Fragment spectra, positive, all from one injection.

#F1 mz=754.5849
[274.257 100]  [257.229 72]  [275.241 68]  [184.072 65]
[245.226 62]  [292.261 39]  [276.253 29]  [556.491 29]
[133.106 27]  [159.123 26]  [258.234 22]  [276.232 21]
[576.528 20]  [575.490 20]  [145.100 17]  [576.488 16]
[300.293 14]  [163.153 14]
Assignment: No confident formula. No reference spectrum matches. RT = 8.5 min

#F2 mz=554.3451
[184.076 100](C12H10NO+)  [312.120 14]  [256.096 11]  [299.109 11]
[104.113 10]  [185.079 9]  [326.137 8](C12H25NO7P+)  [554.337 4]
[226.084 3]
Assignment: Ion C26H53NO9P+, likely [M+H]+ of C26H52NO9P; structure open. Class: Glycerophospholipids. RT = 5.2 min.
Ranked candidates for C26H52NO9P [M+H]+: CC(=O)OC(COCCCCCCCCCCCCCCCC(=O)O)COP(=O)([O-])OCC[N+](C)(C)C 24% | CCCCCCCCC1OC1CCCCCCCC(=O)OCC(COP(=O)([O-])OCC[N+](C)(C)C)OO (in silico) 5% | none of these 71%

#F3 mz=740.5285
[368.253 100](C14H34N5O6+)  [269.186 89](C14H25N2O3+)  [453.305 71](C18H41N6O7+)  [340.259 43](C13H34N5O5+)
[510.328 43]  [212.166 34](C12H22NO2+)  [369.257 22]  [454.309 19]
[270.188 15]  [299.171 14]  [511.331 14]  [242.150 10](C11H20N3O3+)
[129.106 10]  [341.261 9]  [184.173 7]  [213.169 5]
[623.409 5]  [118.127 4]
Assignment: Tentatively Hypocrin NPDG A, CCCCCCCC(=O)NC(C)(C)C(=O)NCC(=O)NC(C(=O)NC(C)(C)C(=O)NCC(=O)NC(C(=O)NC(CO)CC(C)C)C(C)CC)C(C)C or a related isomer (C37H69N7O8, [M+H]+). Class: Polypeptides. RT = 6.0 min.
Ranked candidates for C37H69N7O8 [M+H]+: Hypocrin NPDG A, CCCCCCCC(=O)NC(C)(C)C(=O)NCC(=O)NC(C(=O)NC(C)(C)C(=O)NCC(=O)NC(C(=O)NC(CO)CC(C)C)C(C)CC)C(C)C 33% | none of these 67%

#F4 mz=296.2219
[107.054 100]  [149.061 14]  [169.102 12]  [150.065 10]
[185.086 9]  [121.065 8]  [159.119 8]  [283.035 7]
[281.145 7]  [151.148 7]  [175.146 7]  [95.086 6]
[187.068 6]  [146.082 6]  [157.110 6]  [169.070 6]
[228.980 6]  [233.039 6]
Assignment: Best ion formula, uncertain: C17H30NO3+. Much of the strong signal is not assigned to this ion. RT = 5.7 min

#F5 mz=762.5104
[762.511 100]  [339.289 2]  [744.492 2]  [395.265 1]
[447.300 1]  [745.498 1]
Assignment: Tentatively Hypocrin NPDG A, CCCCCCCC(=O)NC(C)(C)C(=O)NCC(=O)NC(C(=O)NC(C)(C)C(=O)NCC(=O)NC(C(=O)NC(CO)CC(C)C)C(C)CC)C(C)C or a related isomer (C37H69N7O8, [M+Na]+). Class: Polypeptides. This ion alone may not settle the call. RT = 6.0 min

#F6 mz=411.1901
[177.057 100](C13H7N+•)  [145.031 38]  [147.048 26]  [235.145 12](C13H19N2O2+)
[119.055 9]  [148.053 5]  [265.153 5]  [409.209 4]
[218.122 4]  [219.127 4]  [359.240 4]  [293.137 4]
[341.231 3]  [178.059 3]  [266.157 3]
Assignment: Ion C23H27N2O5+, likely [M+H]+ of C23H26N2O5; structure open. A better scan would help confirm this. RT = 3.8 min.
Ranked candidates for C23H26N2O5 [M+H]+: COc1cc(C=CC(=O)NCCCCNC(=O)C=Cc2ccc(O)cc2)ccc1O 13% | none of these 87%

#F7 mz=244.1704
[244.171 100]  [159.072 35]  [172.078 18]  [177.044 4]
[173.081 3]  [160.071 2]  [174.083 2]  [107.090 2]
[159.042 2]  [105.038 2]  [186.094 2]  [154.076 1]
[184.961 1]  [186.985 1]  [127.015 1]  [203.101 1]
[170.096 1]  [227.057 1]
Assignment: Ion formula C16H22NO+; adduct and structure open. A better scan would help confirm this. RT = 4.8 min

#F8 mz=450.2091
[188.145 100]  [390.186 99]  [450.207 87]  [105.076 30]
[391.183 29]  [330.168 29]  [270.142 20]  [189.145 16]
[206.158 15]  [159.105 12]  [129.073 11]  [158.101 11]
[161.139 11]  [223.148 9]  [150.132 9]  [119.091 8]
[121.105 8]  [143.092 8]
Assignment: No confident formula. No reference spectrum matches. RT = 5.0 min

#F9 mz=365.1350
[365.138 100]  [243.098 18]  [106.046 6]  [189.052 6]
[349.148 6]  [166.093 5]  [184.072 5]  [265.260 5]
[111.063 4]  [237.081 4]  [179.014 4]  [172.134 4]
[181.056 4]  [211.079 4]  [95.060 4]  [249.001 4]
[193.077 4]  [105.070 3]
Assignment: Best ion formula, uncertain: C20H22NaO5+. A better scan would help confirm this. RT = 6.3 min

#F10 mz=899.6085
[219.175 100](C15H23O+)  [899.602 35](C56H83O9+ (precursor))  [220.179 20]  [453.309 7](C22H45O9+)
[368.251 7]  [269.184 6]  [369.250 4]  [681.437 3]
Assignment: Best ion formula, uncertain: C56H83O9+. RT = 8.7 min.
Ranked candidates for C56H84O10 [M+H-H2O]+: CC(C)(C)c1cc(CCC(=O)OCC(CO)(COC(=O)CCc2cc(C(C)(C)C)c(O)c(C(C)(C)C)c2)COC(=O)CCc2cc(C(C)(C)C)c(O)c(C(C)(C)C)c2)cc(C(C)(C)C)c1O 32% | none of these 68%

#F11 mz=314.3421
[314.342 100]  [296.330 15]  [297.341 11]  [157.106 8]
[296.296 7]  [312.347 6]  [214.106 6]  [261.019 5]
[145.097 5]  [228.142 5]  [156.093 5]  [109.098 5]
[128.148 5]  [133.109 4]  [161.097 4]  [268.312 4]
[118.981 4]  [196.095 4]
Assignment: Best ion formula, uncertain: C20H44NO+. RT = 7.1 min

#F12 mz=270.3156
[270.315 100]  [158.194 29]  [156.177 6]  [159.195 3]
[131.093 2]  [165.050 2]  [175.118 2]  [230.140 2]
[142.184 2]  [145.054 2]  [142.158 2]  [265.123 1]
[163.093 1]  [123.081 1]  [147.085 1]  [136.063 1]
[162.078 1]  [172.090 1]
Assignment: Ion formula C18H40N+; adduct and structure open. A better scan would help confirm this. RT = 5.8 min

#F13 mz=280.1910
[224.129 100](C12H18NO3+ (C4H8 lost))  [280.192 46](C16H26NO3+ (precursor))  [195.092 15]  [225.131 14]
[150.095 6]  [152.109 5]  [109.106 4]  [194.082 3]
Assignment: Ion C16H26NO3+, likely [M+H]+ of C16H25NO3; structure open. A better scan would help confirm this. RT = 6.0 min.
Ranked candidates for C16H25NO3 [M+H]+: Axomadol, COc1cccc(C2(O)CC(O)CCC2CN(C)C)c1 35% | none of these 65%

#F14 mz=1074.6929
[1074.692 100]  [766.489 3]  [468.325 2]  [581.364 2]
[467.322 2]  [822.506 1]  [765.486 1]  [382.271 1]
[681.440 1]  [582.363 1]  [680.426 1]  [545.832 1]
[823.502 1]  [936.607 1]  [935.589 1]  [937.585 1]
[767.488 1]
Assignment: Ion C51H93N11NaO12+, likely [M+Na]+ of C51H93N11O12; structure open. This ion alone may not settle the call. RT = 6.4 min

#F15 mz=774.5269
[599.502 100]  [600.506 49]  [184.075 32](C5H15NO4P+)  [339.289 20](C21H39O3+)
[280.266 20](C18H34NO+)  [491.372 19]  [656.436 13](C35H63NO8P+)  [274.255 13](C19H32N+)
[121.104 13]  [615.494 13](C39H68O3P+)  [149.134 13](C11H17+)  [263.239 12](C18H31O+)
[265.254 12](C18H33O+)  [245.227 12](C18H29+)  [220.170 11](C14H22NO+)  [95.089 10]
[352.150 10]  [392.179 10]
Assignment: Ion C41H77NO10P+, likely [M+H]+ of C41H76NO10P; structure open. Class: Glycerophospholipids. RT = 8.2 min

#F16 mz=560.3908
[560.392 100](C31H55NNaO6+ (precursor))  [500.370 34]  [254.139 28]  [448.267 26](C23H39NNaO6+)
[388.245 25]  [236.129 24](C13H18NO3+)  [190.124 11](C12H16NO+)  [501.374 11]
[208.134 8](C12H18NO2+)  [163.115 6]  [305.174 6]  [216.101 6](C11H15NNaO2+)
[449.272 6]  [218.121 6]  [276.121 5](C13H19NNaO4+)  [389.250 4]
[237.135 4]  [162.129 4](C11H16N+)
Assignment: Ion C31H55NNaO6+, likely [M+Na]+ of C31H55NO6; structure open. RT = 8.3 min

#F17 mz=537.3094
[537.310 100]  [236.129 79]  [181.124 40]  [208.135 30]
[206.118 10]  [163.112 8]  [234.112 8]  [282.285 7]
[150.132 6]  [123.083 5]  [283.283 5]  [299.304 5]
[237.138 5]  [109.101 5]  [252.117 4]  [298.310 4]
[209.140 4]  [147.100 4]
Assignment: Best ion formula, uncertain: C31H47NaO4P+. This ion alone may not settle the call. RT = 8.3 min

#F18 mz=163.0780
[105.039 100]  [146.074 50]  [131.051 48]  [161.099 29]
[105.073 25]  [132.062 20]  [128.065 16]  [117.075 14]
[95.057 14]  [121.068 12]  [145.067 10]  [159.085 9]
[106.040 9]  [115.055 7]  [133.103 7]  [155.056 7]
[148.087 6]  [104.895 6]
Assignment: Losses from the precursor: H2O to 145.067, C2H2O to 121.068. No confident formula. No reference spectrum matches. RT = 6.2 min

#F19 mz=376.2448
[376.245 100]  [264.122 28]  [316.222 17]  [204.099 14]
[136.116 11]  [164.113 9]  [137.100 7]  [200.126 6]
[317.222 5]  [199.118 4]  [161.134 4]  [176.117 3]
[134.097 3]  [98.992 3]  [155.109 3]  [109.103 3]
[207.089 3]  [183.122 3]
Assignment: Low-mass fragments fit 161.134 C12H17+, 134.097 C9H12N+. No confident formula. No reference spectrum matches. RT = 6.9 min

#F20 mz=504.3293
[504.332 100](C27H47NNaO6+ (precursor))  [444.305 44]  [254.139 40]  [236.128 38]
[392.202 26]  [332.185 18](C17H27NNaO4+)  [190.125 14]  [163.117 14]
[216.099 13]  [445.316 13](C25H44NNaO4+•)  [305.170 10]  [388.245 10](C21H35NNaO4+)
[208.135 9](C12H18NO2+)  [255.147 9]  [393.207 8]  [237.136 8]
[180.137 6](C9H19NNaO+)  [162.130 6]
Assignment: Best ion formula, uncertain: C27H47NNaO6+. RT = 7.6 min

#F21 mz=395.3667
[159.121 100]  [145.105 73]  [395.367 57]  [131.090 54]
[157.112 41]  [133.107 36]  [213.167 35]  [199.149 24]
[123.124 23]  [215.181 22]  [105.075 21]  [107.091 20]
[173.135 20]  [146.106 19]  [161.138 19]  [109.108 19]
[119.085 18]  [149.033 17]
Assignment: Best ion formula, uncertain: C29H47+. Much of the strong signal is not assigned to this ion. RT = 8.5 min

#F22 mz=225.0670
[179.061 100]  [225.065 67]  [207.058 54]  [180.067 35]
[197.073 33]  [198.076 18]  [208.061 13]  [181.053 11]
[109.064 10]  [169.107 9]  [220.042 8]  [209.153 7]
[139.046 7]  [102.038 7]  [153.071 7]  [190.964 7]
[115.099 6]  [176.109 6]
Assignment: Losses from the precursor: H2O to 207.058, CO to 197.073. No confident formula. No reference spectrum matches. RT = 4.2 min

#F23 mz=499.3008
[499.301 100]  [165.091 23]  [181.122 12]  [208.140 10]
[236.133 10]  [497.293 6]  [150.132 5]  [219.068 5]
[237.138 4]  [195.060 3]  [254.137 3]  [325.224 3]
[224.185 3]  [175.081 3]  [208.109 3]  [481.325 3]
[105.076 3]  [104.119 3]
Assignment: Low-mass fragments fit 104.119 C4H14N3+. No confident formula. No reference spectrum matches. RT = 7.5 min

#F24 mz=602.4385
[602.439 100](C34H61NNaO6+ (precursor))  [600.428 51]  [177.091 42](C11H13O2+)  [490.319 36](C26H45NNaO6+)
[193.120 32](C10H18NaO2+)  [488.305 23]  [378.191 14](C18H29NNaO6+)  [489.294 11]
[124.087 8]  [360.179 7](C18H27NNaO5+)  [178.094 7]  [337.239 7](C20H33O4+)
[546.388 7]  [323.220 7](C17H32NaO4+)  [194.122 6]  [376.163 6]
[209.092 6]  [259.247 5]
Assignment: Best ion formula, uncertain: C34H61NNaO6+. A better scan would help confirm this. RT = 8.9 min

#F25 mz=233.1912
[217.160 100](C15H21O+ (CH4 lost))  [233.190 91](C16H25O+ (precursor))  [201.127 22]  [218.159 18]
[175.110 18]  [120.062 12]  [161.098 10]  [187.113 10]
[184.129 7]  [131.087 7](C10H11+)  [177.128 7](C12H17O+ (C4H8 lost))  [202.145 7]
[160.122 6]  [149.101 6]  [121.029 5]  [107.042 5]
[156.096 5]  [119.101 5]
Assignment: Best ion formula, uncertain: C16H25O+. The call may need more than this one scan. RT = 5.6 min

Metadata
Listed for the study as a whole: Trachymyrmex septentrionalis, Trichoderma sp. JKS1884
MS platform: maXis
Sample: treatment: PBS control; time: day 4; extract: dichloromethane:methanol 2:1; material: ants
Dataset: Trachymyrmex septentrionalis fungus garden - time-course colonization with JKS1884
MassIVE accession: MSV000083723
